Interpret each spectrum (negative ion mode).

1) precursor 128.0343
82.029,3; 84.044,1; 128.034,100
Composition C5H6NO3-; not identified further. Estimated probability 1.00. Observed at 8.6 min. Energy setting: 30.
Assigned peaks: 128.034 C5H6NO3- (precursor); 84.044 C4H6NO-; 82.029 C4H4NO-

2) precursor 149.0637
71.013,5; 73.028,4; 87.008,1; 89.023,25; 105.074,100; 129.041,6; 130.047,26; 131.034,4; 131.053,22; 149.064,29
Neutral losses: H2O to 131.053, CO2 to 105.074. Ranked ion formulas (unconfirmed): C6H13O2S-, score 0.62. The first would be C6H14O2S as [M-H]-. If C6H13O2S-: fragment formulas: 131.053 C6H11OS-, 105.074 C5H13S-, 73.028 C3H5O2-, 71.013 C3H3O2-. Observed at 8.6 min. Energy setting: 30.

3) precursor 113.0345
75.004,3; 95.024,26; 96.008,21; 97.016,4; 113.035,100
Likely formula C4H6N2O2 ([M-H]-, ion C4H5N2O2-). Estimated probability 0.88. Observed at 8.6 min. Energy setting: 30.
Assigned peaks: 113.035 C4H5N2O2- (precursor); 96.008 C4H2NO2-; 95.024 C4H3N2O-
Chance of each structure for C4H6N2O2 [M-H]-: 14% 3-amino-5-hydroxy-3,4-dihydropyrrol-2-one, NC1CC(O)=NC1=O; 5% 1,6-dihydropyrimidine-2,6-diol, OC1=NC=CC(O)N1; 4% 2,5-Diketopiperazine, OC1=NCC(O)=NC1; 77% not listed

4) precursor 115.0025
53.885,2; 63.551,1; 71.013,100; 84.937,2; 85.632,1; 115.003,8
Likely formula C4H4O4 ([M-H]-, ion C4H3O4-). This scan alone may not settle the call. Estimated probability 0.84. Observed at 8.6 min. Energy setting: 30.
Assigned peaks: 115.003 C4H3O4- (precursor); 71.013 C3H3O2-
Chance of each structure for C4H4O4 [M-H]-: 10% Fumaric acid, O=C(O)C=CC(=O)O; 90% not listed

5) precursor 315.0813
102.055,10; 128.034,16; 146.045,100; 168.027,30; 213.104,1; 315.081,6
Small ions: 102.055 C4H8NO2-. Ranked ion formulas (unconfirmed): C12H15N2O8-, score 0.40. Observed at 8.6 min. Energy setting: 30.

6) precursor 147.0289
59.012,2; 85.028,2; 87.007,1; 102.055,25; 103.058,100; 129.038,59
Composition C5H7O5-; not identified further. Some main peaks are unassigned, so the spectrum may be mixed. The spectrum may be mixed. Observed at 8.7 min. Energy setting: 30.

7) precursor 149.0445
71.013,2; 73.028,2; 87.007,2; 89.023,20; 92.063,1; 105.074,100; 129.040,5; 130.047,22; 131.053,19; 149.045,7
Composition C5H9O5-; not identified further. Another ion of the same compound would help confirm this. Some main peaks are unassigned, so the spectrum may be mixed. The spectrum may be mixed. Observed at 8.7 min. Energy setting: 30.

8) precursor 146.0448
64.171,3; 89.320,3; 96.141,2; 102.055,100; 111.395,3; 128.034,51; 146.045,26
glutamic acid, NC(CCC(=O)O)C(=O)O; C5H9NO4, [M-H]-. No standard was run. Estimated probability 0.96. Observed at 8.7 min. Energy setting: 30.
Assigned peaks: 146.045 C5H8NO4- (precursor); 128.034 C5H6NO3-; 102.055 C4H8NO2-
Chance of each structure for C5H9NO4 [M-H]-: 96% glutamic acid, NC(CCC(=O)O)C(=O)O; 4% not listed

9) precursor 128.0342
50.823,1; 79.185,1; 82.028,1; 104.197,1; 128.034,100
Composition C5H6NO3-; not identified further. This scan alone may not settle the call. Observed at 8.7 min. Energy setting: 30.

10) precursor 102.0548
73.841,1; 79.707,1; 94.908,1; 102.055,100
Composition C4H8NO2-; not identified further. May be an in-source fragment. Observed at 8.7 min. Energy setting: 30.

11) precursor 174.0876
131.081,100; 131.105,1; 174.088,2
[M-H]- of C6H13N3O3, probably Citrulline, NC(=O)NCCCC(N)C(=O)O. Estimated probability 0.78. Observed at 8.7 min. Energy setting: 30.
Assigned peaks: 174.088 C6H12N3O3- (precursor); 131.081 C5H11N2O2-
Chance of each structure for C6H13N3O3 [M-H]-: 78% Citrulline, NC(=O)NCCCC(N)C(=O)O; 22% not listed

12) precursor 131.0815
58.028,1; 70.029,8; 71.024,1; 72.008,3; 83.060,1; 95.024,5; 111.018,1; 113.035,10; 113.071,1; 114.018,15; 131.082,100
Composition C5H11N2O2-; not identified further. Observed at 8.7 min. Energy setting: 30.

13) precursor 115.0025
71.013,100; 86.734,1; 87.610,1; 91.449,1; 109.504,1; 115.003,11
Likely formula C4H4O4 ([M-H]-, ion C4H3O4-). This scan alone may not settle the call. Estimated probability 0.82. Observed at 8.7 min. Energy setting: 30.
Assigned peaks: 115.003 C4H3O4- (precursor); 71.013 C3H3O2-
Chance of each structure for C4H4O4 [M-H]-: 33% Fumaric acid, O=C(O)C=CC(=O)O; 4% 2-oxooxetane-3-carboxylic acid, O=C(O)C1COC1=O; 3% 3-hydroxy-4-oxobut-2-enoic acid, O=CC(O)=CC(=O)O; 60% not listed

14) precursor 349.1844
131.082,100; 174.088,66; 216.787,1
Ion formula probably C12H25N6O6-. Class: Carboxylic acids and derivatives. Estimated probability 0.89. Observed at 8.7 min. Energy setting: 30.
Assigned peaks: 174.088 C6H12N3O3-; 131.082 C5H11N2O2-

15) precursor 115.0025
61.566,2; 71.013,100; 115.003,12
Likely formula C4H4O4 ([M-H]-, ion C4H3O4-). This scan alone may not settle the call. Estimated probability 0.82. Observed at 8.8 min. Energy setting: 30.
Assigned peaks: 115.003 C4H3O4- (precursor); 71.013 C3H3O2-
Chance of each structure for C4H4O4 [M-H]-: 33% Fumaric acid, O=C(O)C=CC(=O)O; 4% 2-oxooxetane-3-carboxylic acid, O=C(O)C1COC1=O; 3% 3-hydroxy-4-oxobut-2-enoic acid, O=CC(O)=CC(=O)O; 60% not listed

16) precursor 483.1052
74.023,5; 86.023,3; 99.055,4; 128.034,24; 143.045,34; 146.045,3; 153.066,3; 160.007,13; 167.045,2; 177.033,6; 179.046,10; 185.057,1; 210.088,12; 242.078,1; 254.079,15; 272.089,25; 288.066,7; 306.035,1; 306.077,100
Ion formula probably C16H27N4O7S3-. Estimated probability 0.57. Observed at 8.8 min. Energy setting: 30.
Assigned peaks: 179.046 C8H7N2O3-; 160.007 C5H6NO3S-; 143.045 C5H7N2O3-; 128.034 C5H6NO3-; 74.023 C2H4NO2-
Chance of each structure for C16H28N4O7S3 [M-H]-: 49% Sulforaphane-glutathione, C[S+]([O-])CCCCN=C(S)SCC(NC(=O)CCC(N)C(=O)O)C(=O)NCC(=O)O; 51% not listed

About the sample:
Species: Arabidopsis thaliana
Mass spectrometer: Thermo Q Exactive HF hybrid Orbitrap
Method: HILIC amide, negative mode
Material: plant tissue
Data set: Arabidopsis Nit1 knockout metabolomics
